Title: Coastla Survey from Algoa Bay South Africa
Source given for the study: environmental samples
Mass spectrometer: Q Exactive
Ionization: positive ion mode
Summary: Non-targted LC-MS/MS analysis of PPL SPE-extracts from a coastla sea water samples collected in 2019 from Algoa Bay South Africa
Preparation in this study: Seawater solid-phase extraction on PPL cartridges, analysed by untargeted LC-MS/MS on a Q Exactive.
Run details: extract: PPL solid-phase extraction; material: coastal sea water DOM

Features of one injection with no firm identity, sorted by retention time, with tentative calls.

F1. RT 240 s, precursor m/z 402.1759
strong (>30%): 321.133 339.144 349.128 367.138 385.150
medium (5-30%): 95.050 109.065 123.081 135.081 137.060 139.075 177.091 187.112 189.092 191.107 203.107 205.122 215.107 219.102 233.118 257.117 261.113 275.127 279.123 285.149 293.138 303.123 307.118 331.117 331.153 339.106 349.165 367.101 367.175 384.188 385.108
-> Ion C18H28NO9+, likely [M+NH4]+ of C18H24O9; structure open.
Fragment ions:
  385.150 C18H25O9+ loss of NH3
  367.138 C18H23O8+ loss of H2O + NH3
  349.128 C18H21O7+ loss of 2 H2O + NH3
  339.144 C17H23O7+ loss of CH5NO2
  331.117 C18H19O6+ loss of H9NO3
  321.133 C17H21O6+ loss of CH7NO3
  307.118 C16H19O6+ loss of C2H9NO3
  303.123 C17H19O5+ loss of CH9NO4
  293.138 C16H21O5+ loss of C2H7NO4
  279.123 C15H19O5+ loss of C3H9NO4
  275.127 C16H19O4+ loss of C2H9NO5
  257.117 C16H17O3+ loss of C2H11NO6
  233.118 C14H17O3+ loss of C4H11NO6
  219.102 C13H15O3+ loss of C5H13NO6
  215.107 C14H15O2+ loss of C4H13NO7
  205.122 C13H17O2+ loss of C5H11NO7
  203.107 C13H15O2+ loss of C5H13NO7
  191.107 C12H15O2+
  189.092 C12H13O2+
  187.112 C13H15O+
  177.091 C11H13O2+
  139.075 C8H11O2+
  137.060 C8H9O2+
  109.065 C7H9O+
  95.050 C6H7O+

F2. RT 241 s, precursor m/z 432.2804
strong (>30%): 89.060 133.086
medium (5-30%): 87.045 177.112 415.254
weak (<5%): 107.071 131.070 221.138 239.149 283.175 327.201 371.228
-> [M+NH4]+ of C18H38O10, probably Nonaethylene glycol, OCCOCCOCCOCCOCCOCCOCCOCCOCCO. Class: Organooxygen compounds.
Fragment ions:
  415.254 C18H39O10+ loss of NH3
  177.112 C8H17O4+ (piece *CCOCCOCCOCCO)
  89.060 C4H9O2+ (piece *CCOCCO)
  87.045 C4H7O2+
Possible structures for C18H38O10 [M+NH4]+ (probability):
  Nonaethylene glycol, OCCOCCOCCOCCOCCOCCOCCOCCOCCO (0.88)
  none of these (0.12)

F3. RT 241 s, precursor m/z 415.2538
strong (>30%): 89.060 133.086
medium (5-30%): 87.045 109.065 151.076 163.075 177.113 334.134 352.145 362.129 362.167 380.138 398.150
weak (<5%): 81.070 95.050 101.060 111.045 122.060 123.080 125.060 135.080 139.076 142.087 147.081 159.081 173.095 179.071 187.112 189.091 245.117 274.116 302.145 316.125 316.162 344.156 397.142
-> [M+H]+ of C18H38O10, probably Nonaethylene glycol, OCCOCCOCCOCCOCCOCCOCCOCCOCCO.
Fragment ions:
  189.091 C12H13O2+
  187.112 C13H15O+
  179.071 C10H11O3+
  177.113 C8H17O4+ (piece *CCOCCOCCOCCO)
  163.075 C10H11O2+
  159.081 C11H11O+
  151.076 C9H11O2+
  139.076 C8H11O2+
  125.060 C7H9O2+
  111.045 C6H7O2+
  109.065 C7H9O+
  95.050 C6H7O+
  89.060 C4H9O2+ (piece *CCOCCO)
  87.045 C4H7O2+
  81.070 C6H9+
Possible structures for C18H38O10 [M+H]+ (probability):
  Nonaethylene glycol, OCCOCCOCCOCCOCCOCCOCCOCCOCCO (0.83)
  none of these (0.17)

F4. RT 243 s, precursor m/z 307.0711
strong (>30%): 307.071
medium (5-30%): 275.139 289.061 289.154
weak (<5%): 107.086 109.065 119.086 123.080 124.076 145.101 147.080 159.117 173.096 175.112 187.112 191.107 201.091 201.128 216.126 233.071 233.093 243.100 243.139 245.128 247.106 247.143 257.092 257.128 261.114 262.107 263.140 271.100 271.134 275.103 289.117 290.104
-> Tentative composition C17H11N2O4+. This ion alone may not settle the call.

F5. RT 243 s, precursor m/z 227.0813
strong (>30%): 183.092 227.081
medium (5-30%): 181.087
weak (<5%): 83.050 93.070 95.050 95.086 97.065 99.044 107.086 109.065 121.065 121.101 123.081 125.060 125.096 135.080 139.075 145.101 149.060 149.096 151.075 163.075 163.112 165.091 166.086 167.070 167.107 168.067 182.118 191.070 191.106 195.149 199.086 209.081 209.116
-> Mass differences fit CO to 199.086, CO2 to 183.092. Candidate ion formulas, none certain: C13H11N2O2+ (score 0.64, explains 59%). If right, neutral C13H10N2O2, [M+H]+. Under C13H11N2O2+: peaks explained: 199.086 C12H11N2O+, 183.092 C12H11N2+, 149.060 C9H9O2+, 95.050 C6H7O+. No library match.

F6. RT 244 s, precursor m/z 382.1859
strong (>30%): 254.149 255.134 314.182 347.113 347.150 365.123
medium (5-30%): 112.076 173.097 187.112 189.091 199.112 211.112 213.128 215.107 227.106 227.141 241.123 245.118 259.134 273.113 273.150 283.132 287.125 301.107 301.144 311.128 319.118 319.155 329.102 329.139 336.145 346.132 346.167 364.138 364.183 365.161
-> Mass differences fit NH3 to 365.161, H2O + NH3 to 347.150. By mass alone: 112.076 C6H10NO+. No confident formula. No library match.

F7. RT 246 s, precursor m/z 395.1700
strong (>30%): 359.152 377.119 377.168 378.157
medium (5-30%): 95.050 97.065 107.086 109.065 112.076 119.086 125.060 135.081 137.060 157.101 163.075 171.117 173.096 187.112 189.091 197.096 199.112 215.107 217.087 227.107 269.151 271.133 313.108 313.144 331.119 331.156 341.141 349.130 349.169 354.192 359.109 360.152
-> Mass differences fit C6H12O6 to 215.107. By mass alone: 171.117 C13H15+, 157.101 C12H13+, 137.060 C8H9O2+, 125.060 C7H9O2+, 119.086 C9H11+, 112.076 C6H10NO+, 109.065 C7H9O+, 107.086 C8H11+, 97.065 C6H9O+, 95.050 C6H7O+. No confident formula. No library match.

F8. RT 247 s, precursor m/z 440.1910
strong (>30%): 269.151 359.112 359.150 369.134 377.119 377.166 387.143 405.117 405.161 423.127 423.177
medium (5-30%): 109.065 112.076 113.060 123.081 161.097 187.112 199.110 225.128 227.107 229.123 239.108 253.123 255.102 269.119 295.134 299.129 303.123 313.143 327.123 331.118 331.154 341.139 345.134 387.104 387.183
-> By mass alone: 113.060 C6H9O2+, 109.065 C7H9O+. No confident formula. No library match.

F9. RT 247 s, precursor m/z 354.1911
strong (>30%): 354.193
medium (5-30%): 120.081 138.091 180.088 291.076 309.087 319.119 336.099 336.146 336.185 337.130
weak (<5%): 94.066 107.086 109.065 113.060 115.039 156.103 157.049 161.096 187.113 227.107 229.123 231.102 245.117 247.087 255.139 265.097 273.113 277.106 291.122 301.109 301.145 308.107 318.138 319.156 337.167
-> Tentative composition C18H28NO6+.

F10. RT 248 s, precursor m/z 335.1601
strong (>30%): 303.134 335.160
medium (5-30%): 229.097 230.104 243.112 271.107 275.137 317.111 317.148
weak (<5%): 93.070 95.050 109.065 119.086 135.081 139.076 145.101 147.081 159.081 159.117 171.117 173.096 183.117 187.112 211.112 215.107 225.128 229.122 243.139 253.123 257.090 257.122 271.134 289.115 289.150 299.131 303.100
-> Tentative composition C17H23N2O5+.
Fragment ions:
  335.160 precursor
  303.134 C16H19N2O4+ loss of CH4O
  243.112 C14H15N2O2+ loss of C3H8O3
  229.122 C15H17O2+ loss of C2H6N2O3
  229.097 C13H13N2O2+ loss of C4H10O3
  139.076 C8H11O2+ loss of C9H12N2O3

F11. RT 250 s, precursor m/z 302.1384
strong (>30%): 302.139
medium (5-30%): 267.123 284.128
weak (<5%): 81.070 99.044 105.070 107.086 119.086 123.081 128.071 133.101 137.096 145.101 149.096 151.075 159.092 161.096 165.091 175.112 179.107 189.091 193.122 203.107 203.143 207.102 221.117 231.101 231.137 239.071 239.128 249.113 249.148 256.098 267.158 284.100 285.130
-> Ion C17H20NO4+, likely [M+H]+ of C17H19NO4; structure open.
Fragment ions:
  302.139 precursor
  284.128 C17H18NO3+ loss of H2O
  249.113 C14H17O4+ loss of C3H3N
  239.071 C15H11O3+ loss of C2H9NO
  231.101 C14H15O3+ loss of C3H5NO
  221.117 C13H17O3+ loss of C4H3NO
  207.102 C12H15O3+ loss of C5H5NO
  203.143 C14H19O+ loss of C3HNO3
  203.107 C13H15O2+ loss of C4H5NO2
  193.122 C12H17O2+ loss of C5H3NO2
  189.091 C12H13O2+ loss of C5H7NO2
  179.107 C11H15O2+ loss of C6H5NO2
  175.112 C12H15O+ loss of C5H5NO3
  165.091 C10H13O2+ loss of C7H7NO2
  151.075 C9H11O2+ loss of C8H9NO2
  137.096 C9H13O+ loss of C8H7NO3
  128.071 C6H10NO2+ loss of C11H10O2
  119.086 C9H11+ loss of C8H9NO4
  107.086 C8H11+ loss of C9H9NO4
  105.070 C8H9+ loss of C9H11NO4
  99.044 C5H7O2+
  81.070 C6H9+

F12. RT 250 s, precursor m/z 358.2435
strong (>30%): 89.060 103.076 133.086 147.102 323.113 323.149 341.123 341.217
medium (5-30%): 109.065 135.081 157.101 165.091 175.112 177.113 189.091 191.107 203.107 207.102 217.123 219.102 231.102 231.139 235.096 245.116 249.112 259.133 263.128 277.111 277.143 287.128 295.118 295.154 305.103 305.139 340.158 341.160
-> [M+NH4]+ of C15H32O8; a weak lead is COCCOCCOCCOCCOCCOCCOCCO or something close to it. Class: Organooxygen compounds.
Fragment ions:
  341.217 C15H33O8+ loss of NH3
  191.107 C12H15O2+ loss of C3H21NO6
  189.091 C12H13O2+ loss of C3H23NO6
  177.113 C8H17O4+ loss of C7H19NO4
  175.112 C12H15O+ loss of C3H21NO7
  165.091 C10H13O2+ loss of C5H23NO6
  157.101 C12H13+
  147.102 C7H15O3+
  109.065 C7H9O+
  103.076 C5H11O2+
  89.060 C4H9O2+
Possible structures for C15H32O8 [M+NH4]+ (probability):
  COCCOCCOCCOCCOCCOCCOCCO (0.40)
  none of these (0.60)

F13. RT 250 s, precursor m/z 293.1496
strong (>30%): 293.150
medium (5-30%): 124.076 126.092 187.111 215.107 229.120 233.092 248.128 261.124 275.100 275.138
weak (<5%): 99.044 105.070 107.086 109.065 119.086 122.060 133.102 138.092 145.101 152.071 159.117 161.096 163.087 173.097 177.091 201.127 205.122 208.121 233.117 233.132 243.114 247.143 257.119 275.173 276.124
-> Ion C15H21N2O4+, likely [M+H]+ of C15H20N2O4; structure open.
Fragment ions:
  293.150 precursor
  276.124 C15H18NO4+ loss of NH3
  275.138 C15H19N2O3+ loss of H2O
  261.124 C14H17N2O3+ loss of CH4O
  248.128 C14H18NO3+ loss of CH3NO
  233.117 C14H17O3+ loss of CH4N2O
  233.092 C12H13N2O3+ loss of C3H8O
  215.107 C14H15O2+ loss of CH6N2O2
  208.121 C11H16N2O2+•
  205.122 C13H17O2+ loss of C2H4N2O2
  201.127 C14H17O+ loss of CH4N2O3
  187.111 C13H15O+ loss of C2H6N2O3
  177.091 C11H13O2+ loss of C4H8N2O2
  163.087 C9H11N2O+ loss of C6H10O3
  152.071 C8H10NO2+ loss of C7H11NO2
  138.092 C8H12NO+ loss of C7H9NO3
  126.092 C7H12NO+ loss of C8H9NO3
  124.076 C7H10NO+ loss of C8H11NO3
  122.060 C7H8NO+ loss of C8H13NO3
  119.086 C9H11+ loss of C6H10N2O4
  109.065 C7H9O+ loss of C8H12N2O3
  107.086 C8H11+ loss of C7H10N2O4
  105.070 C8H9+ loss of C7H12N2O4
  99.044 C5H7O2+ loss of C10H14N2O2
Possible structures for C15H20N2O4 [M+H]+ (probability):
  Epiderstatin, CC1CC(C)C(O)=NC1=CC(=O)CC1CC(=O)N=C(O)C1 (0.42)
  Bripiodionen, CC(C)C1OC(=C2C(=O)C(CC(N)=O)N=C2O)C=CC1C (0.13)
  CC1CC(C)C(O)=C(C(=N)CC2CC(=O)NC(=O)C2)C1=O (0.04)
  CC1(C)CC(=O)C(C(=N)CC2CC(=O)NC(=O)C2)=C(O)C1 (0.04)
  none of these (0.37)

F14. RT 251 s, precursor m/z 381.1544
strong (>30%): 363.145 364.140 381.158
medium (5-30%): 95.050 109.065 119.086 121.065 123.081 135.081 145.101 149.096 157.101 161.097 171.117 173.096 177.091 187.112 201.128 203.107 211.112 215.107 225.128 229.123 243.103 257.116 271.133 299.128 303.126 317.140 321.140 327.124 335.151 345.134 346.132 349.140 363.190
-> Mass differences fit H2O to 363.145, 2 H2O to 345.134, 3 H2O to 327.124, CH2O2 + H2O to 317.140. By mass alone: 171.117 C13H15+, 157.101 C12H13+, 121.065 C8H9O+, 109.065 C7H9O+. No confident formula. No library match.

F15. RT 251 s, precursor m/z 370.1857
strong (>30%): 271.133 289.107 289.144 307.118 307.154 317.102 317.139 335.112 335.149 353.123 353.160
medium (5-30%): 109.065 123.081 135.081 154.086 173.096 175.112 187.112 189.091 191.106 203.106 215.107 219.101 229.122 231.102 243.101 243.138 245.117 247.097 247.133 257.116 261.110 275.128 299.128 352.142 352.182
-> Mass differences fit NH3 to 353.160, H2O + NH3 to 335.149. By mass alone: 154.086 C8H12NO2+, 109.065 C7H9O+. No confident formula. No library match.

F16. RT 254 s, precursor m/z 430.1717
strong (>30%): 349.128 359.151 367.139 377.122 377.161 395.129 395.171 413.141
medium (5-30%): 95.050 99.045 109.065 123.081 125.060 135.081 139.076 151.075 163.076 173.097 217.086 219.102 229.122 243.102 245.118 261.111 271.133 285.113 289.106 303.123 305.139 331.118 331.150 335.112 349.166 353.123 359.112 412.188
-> Ion C19H28NO10+, likely [M+NH4]+ of C19H24O10; structure open.
Fragment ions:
  367.139 C18H23O8+ loss of CH5NO2
  359.112 C19H19O7+ loss of H9NO3
  353.123 C17H21O8+ loss of C2H7NO2
  349.128 C18H21O7+ loss of CH7NO3
  335.112 C17H19O7+ loss of C2H9NO3
  331.118 C18H19O6+ loss of CH9NO4
  305.139 C17H21O5+ loss of C2H7NO5
  303.123 C17H19O5+ loss of C2H9NO5
  285.113 C17H17O4+ loss of C2H11NO6
  271.133 C17H19O3+ loss of C2H9NO7
  229.122 C15H17O2+
  219.102 C13H15O3+
  217.086 C13H13O3+
  163.076 C10H11O2+
  151.075 C9H11O2+
  139.076 C8H11O2+
  125.060 C7H9O2+
  109.065 C7H9O+
  99.045 C5H7O2+
  95.050 C6H7O+
